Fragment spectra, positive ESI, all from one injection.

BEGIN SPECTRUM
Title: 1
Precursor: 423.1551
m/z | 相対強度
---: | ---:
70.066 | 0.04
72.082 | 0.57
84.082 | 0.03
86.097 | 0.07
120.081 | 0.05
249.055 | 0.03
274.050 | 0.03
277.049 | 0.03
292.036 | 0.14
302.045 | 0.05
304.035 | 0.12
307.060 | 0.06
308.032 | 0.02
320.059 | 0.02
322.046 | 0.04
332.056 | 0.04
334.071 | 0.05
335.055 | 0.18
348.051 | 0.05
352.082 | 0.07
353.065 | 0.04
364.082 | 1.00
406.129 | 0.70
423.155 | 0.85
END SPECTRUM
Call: Neutral losses: NH3 to 406.129, C3H9N to 364.082. By mass alone: 120.081 C8H10N+, 86.097 C5H12N+. Collision energy 27.5.

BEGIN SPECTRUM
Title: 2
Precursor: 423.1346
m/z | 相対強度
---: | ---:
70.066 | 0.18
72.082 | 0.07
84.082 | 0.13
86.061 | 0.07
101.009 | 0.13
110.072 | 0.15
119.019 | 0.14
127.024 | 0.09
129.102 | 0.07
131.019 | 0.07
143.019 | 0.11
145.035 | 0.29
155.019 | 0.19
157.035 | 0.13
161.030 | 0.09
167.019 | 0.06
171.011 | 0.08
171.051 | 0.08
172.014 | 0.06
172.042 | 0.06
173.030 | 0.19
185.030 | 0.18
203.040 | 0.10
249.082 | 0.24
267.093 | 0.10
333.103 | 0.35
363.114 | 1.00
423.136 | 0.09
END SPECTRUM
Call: Neutral losses: C2H4O2 to 363.114. By mass alone: 129.102 C6H13N2O+, 110.072 C5H8N3+, 86.061 C4H8NO+. Collision energy 27.5.

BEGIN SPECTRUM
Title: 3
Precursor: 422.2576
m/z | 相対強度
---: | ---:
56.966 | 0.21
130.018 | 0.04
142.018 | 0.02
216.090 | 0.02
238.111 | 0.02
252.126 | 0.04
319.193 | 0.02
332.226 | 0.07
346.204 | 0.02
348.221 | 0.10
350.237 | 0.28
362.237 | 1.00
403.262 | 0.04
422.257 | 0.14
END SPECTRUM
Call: Neutral losses: C2H4O2 to 362.237. Tentative formulas, best first: C20H40NO6S+ 0.35. Collision energy 27.5.

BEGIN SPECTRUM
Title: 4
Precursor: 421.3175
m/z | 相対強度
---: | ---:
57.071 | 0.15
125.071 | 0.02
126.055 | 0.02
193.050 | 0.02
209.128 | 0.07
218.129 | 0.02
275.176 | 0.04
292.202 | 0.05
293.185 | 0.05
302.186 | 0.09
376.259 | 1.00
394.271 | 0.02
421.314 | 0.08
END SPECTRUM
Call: Neutral losses: C2H7N to 376.259. Main product ions: 376.259 C21H34N3O3+, 57.071 C4H9+. Ion formula probably C23H41N4O3+. Confidence 0.67. Collision energy 27.5.

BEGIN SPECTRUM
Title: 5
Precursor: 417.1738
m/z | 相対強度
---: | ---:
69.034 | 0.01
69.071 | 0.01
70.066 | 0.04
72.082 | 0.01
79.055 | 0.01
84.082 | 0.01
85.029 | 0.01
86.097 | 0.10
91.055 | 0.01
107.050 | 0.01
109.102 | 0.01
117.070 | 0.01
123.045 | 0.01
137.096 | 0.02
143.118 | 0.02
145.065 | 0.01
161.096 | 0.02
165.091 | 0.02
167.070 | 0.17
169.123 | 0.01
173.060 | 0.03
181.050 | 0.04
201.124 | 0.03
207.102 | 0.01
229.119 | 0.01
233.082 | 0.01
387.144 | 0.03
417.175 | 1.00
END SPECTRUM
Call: By mass alone: 161.096 C11H13O+, 143.118 C7H15N2O+, 137.096 C9H13O+, 107.050 C7H7O+, 86.097 C5H12N+. Collision energy 27.5.

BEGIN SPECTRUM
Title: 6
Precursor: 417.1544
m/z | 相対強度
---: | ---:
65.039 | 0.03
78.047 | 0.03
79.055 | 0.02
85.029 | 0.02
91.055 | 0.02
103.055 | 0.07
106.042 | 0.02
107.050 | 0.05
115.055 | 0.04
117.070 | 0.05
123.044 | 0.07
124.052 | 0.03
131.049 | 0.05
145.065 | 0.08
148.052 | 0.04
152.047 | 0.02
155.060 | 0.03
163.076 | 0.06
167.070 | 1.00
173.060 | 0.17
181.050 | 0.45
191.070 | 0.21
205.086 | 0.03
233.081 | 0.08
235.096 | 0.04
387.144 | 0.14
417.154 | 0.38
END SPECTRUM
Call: Neutral losses: CH2O to 387.144. Peaks explained: 181.050 C9H9O4+, 167.070 C9H11O3+. Tentatively Ciwujiatone, COc1cc(C(=O)C2COC(c3cc(OC)c(O)c(OC)c3)C2CO)cc(OC)c1O (C22H26O9, [M+H-H2O]+). Class: Furanoid lignans. Confidence 0.57. Collision energy 27.5.
Possible structures for C22H26O9 [M+H-H2O]+ (probability): Ciwujiatone, COc1cc(C(=O)C2COC(c3cc(OC)c(O)c(OC)c3)C2CO)cc(OC)c1O: 57%; COc1cc(C2OCC3C2COC3(O)c2cc(OC)c(O)c(OC)c2)cc(OC)c1O (in silico): 3%; something else: 40%

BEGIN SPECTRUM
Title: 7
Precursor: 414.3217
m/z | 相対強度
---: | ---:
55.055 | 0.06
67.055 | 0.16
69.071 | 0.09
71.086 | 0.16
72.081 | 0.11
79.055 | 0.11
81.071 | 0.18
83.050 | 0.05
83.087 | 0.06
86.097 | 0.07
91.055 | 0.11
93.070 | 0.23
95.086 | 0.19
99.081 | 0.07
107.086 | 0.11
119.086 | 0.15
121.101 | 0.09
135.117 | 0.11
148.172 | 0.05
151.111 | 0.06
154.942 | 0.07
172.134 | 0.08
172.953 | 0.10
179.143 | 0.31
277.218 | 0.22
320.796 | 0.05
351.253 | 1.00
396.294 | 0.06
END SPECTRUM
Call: Main product ions: 351.253 C21H35O4+, 179.143 C12H19O+, 95.086 C7H11+, 93.070 C7H9+, 81.071 C6H9+, 67.055 C5H7+. Ion C23H44NO5+, likely [M+NH4]+ of C23H40O5; structure open. Confidence 0.84. Collision energy 27.5.

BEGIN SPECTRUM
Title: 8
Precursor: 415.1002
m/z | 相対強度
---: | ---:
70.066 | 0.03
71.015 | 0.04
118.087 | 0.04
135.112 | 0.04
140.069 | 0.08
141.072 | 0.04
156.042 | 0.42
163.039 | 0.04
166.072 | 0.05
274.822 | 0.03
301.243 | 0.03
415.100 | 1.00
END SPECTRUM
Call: By mass alone: 166.072 C6H8N5O+, 118.087 C5H12NO2+. Collision energy 27.5.

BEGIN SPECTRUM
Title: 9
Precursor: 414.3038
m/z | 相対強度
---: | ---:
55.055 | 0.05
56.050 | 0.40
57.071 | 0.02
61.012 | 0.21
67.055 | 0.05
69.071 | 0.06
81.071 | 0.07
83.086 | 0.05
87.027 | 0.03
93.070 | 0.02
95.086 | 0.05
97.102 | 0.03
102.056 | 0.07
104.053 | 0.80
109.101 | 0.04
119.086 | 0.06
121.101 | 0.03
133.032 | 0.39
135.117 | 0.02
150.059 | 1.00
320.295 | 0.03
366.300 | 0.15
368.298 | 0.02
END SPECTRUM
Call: Neutral losses: CH4S to 366.300. Main product ions: 366.300 C22H40NO3+, 150.059 C5H12NO2S+, 133.032 C5H9O2S+, 104.053 C4H10NS+, 61.012 C2H5S+, 56.050 C3H6N+. Likely the lipid FA 18:1 amide of methionine (C23H43NO3S, [M+H]+). Confidence 0.77. Collision energy 27.5.

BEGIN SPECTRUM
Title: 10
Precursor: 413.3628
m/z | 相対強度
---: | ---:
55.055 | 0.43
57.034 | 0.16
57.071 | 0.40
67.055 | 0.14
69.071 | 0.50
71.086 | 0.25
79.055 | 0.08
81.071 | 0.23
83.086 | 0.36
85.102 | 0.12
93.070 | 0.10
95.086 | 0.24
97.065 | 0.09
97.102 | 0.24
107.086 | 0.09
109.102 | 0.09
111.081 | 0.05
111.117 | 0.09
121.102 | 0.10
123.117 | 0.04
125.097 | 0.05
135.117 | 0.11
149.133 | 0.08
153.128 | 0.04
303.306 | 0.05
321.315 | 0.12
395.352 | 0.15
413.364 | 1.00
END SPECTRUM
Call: Neutral losses: H2O to 395.352. Peaks explained: 69.071 C5H9+, 55.055 C4H7+. Ion formula C25H49O4+; adduct and structure open. Confidence 1.00. Collision energy 27.5.

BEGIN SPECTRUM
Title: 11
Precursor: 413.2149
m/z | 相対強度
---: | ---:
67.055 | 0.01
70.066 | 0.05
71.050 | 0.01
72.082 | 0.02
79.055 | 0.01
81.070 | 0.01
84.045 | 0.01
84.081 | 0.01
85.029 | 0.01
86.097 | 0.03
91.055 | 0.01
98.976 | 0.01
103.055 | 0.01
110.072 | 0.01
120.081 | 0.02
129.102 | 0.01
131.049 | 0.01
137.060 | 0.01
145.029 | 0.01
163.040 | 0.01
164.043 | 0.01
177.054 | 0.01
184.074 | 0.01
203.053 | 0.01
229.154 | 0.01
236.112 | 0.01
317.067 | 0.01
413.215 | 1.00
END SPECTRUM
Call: By mass alone: 120.081 C8H10N+, 110.072 C5H8N3+, 86.097 C5H12N+, 85.029 C4H5O2+, 84.081 C5H10N+. Collision energy 27.5.

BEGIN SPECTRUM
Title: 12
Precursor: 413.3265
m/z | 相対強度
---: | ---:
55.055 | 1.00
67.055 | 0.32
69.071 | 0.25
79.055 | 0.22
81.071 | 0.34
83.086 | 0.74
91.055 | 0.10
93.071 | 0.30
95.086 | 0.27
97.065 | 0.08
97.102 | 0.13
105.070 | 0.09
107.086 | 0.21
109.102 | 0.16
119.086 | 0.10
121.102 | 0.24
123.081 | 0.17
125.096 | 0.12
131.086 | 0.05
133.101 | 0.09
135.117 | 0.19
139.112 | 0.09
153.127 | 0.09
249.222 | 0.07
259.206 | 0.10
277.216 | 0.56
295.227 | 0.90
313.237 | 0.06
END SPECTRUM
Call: Peaks explained: 295.227 C18H31O3+, 55.055 C4H7+. Ion C24H45O5+, likely [M+H]+ of C24H44O5; structure open. Confidence 0.82. Collision energy 27.5.

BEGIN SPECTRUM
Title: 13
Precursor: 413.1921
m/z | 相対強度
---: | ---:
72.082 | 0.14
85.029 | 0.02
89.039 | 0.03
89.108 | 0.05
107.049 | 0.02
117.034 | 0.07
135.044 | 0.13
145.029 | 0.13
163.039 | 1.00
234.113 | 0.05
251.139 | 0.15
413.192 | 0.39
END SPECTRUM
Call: Neutral losses: C6H10O5 to 251.139. Fragment formulas: 251.139 C13H19N2O3+, 163.039 C9H7O3+. Tentatively N-caffeoylputrescine glycoside, NCCCCNC(=O)C=Cc1ccc(O)c(OC2OC(CO)C(O)C(O)C2O)c1 or a related isomer (C19H28N2O8, [M+H]+). Class: Organooxygen compounds. Confidence 0.56. Collision energy 27.5.
Possible structures for C19H28N2O8 [M+H]+ (probability): N-caffeoylputrescine glycoside, NCCCCNC(=O)C=Cc1ccc(O)c(OC2OC(CO)C(O)C(O)C2O)c1: 56%; NCCCCNC(=O)C=Cc1ccc(OC2OC(CO)C(O)C(O)C2O)c(O)c1 (in silico): 5%; something else: 39%

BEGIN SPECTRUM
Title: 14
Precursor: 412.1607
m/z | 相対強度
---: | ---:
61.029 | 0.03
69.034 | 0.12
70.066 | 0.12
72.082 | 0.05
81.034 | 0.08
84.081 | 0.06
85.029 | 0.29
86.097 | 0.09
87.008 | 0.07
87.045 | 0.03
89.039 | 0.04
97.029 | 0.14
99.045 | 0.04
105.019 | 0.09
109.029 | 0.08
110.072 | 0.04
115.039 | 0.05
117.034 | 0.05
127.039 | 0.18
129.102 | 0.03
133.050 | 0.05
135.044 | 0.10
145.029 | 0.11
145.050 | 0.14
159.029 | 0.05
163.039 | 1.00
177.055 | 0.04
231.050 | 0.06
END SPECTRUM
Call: Peaks explained: 163.039 C9H7O3+, 127.039 C6H7O3+, 85.029 C4H5O2+. Ion C19H26NO9+, likely [M+NH4]+ of C19H22O9; structure open. Confidence 0.76. Collision energy 27.5.

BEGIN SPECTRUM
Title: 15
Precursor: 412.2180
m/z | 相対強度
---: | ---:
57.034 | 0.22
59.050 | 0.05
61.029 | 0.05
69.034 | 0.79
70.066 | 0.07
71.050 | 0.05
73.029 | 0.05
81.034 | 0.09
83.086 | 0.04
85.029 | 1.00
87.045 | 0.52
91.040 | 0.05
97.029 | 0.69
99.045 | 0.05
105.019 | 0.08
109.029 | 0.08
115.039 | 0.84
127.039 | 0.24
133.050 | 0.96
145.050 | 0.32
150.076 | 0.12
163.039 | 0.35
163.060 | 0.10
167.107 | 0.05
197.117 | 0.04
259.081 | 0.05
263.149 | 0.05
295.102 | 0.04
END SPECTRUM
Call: Peaks explained: 133.050 C5H9O4+, 115.039 C5H7O3+, 85.029 C4H5O2+, 69.034 C4H5O+. Tentatively CC(C)=CCCOC1OC(COC2OCC(O)(CO)C2O)C(O)C(O)C1O or a related isomer (C17H30O10, [M+NH4]+). Class: Fatty Acyls. Confidence 0.52. Collision energy 27.5.

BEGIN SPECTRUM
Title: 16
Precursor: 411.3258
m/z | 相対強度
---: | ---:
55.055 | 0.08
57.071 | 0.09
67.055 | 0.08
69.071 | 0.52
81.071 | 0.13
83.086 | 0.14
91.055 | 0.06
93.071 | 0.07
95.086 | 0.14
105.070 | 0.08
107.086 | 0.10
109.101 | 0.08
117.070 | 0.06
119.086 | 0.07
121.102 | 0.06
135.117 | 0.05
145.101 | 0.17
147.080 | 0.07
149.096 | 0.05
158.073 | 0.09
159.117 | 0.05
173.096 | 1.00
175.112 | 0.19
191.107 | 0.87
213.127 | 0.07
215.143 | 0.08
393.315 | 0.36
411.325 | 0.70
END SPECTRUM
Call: Neutral losses: H2O to 393.315. Ion formula probably C28H43O2+. The call may need more than this one scan. Confidence 0.65. Collision energy 27.5.
Possible structures (probability): Ergosterol peroxide, CC(C)C(C)C=CC(C)C1CCC2C1(C)CCC1C23C=CC2(CC(O)CCC12C)OO3 as [M+H-H2O]+: 14%; C=C(CCC(C)C1CCC2C3=C(CCC21C)C1(C)CCC(O)CC1=CC3=O)C(C)C as [M+H]+ (in silico): 7%; something else: 79%

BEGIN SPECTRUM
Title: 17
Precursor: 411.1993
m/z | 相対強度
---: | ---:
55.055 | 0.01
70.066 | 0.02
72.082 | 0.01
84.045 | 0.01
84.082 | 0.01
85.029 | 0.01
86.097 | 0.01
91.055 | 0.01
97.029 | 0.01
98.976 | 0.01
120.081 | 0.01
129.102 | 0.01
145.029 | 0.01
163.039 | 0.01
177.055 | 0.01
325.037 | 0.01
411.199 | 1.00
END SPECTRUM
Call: By mass alone: 129.102 C6H13N2O+, 120.081 C8H10N+, 97.029 C5H5O2+, 91.055 C7H7+, 85.029 C4H5O2+. Collision energy 27.5.

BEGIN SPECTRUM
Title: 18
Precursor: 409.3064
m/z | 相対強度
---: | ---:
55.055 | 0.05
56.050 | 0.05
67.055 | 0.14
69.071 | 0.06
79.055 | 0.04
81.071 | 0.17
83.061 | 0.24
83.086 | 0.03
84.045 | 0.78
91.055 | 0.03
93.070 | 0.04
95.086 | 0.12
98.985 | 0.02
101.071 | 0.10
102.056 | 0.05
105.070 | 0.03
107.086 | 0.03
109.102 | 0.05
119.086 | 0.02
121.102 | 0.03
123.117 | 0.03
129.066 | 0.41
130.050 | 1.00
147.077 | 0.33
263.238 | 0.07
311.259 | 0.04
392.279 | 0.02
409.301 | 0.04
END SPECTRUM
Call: Peaks explained: 130.050 C5H8NO3+, 84.045 C4H6NO+. A weak lead: FA 18:2 amide of glutamine, C23H40N2O4, [M+H]+. Confidence 0.54. Collision energy 27.5.

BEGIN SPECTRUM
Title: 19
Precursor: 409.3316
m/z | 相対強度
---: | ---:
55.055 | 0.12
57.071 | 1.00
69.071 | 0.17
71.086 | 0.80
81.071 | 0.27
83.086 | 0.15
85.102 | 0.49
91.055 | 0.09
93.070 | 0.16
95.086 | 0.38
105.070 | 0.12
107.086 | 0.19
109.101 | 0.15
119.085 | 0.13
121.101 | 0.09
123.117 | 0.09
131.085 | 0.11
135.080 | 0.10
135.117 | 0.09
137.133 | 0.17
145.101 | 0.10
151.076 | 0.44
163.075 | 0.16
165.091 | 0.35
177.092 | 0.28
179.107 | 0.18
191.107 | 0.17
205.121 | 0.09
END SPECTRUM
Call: By mass alone: 137.133 C10H17+, 107.086 C8H11+, 95.086 C7H11+, 81.071 C6H9+, 69.071 C5H9+. Collision energy 27.5.

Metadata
Organism listed for the study: Bassia scoparia
MS platform: Q Exactive
Dataset: Reference metabolome of Bassia scoparia, several tissues, redundant spectra removed
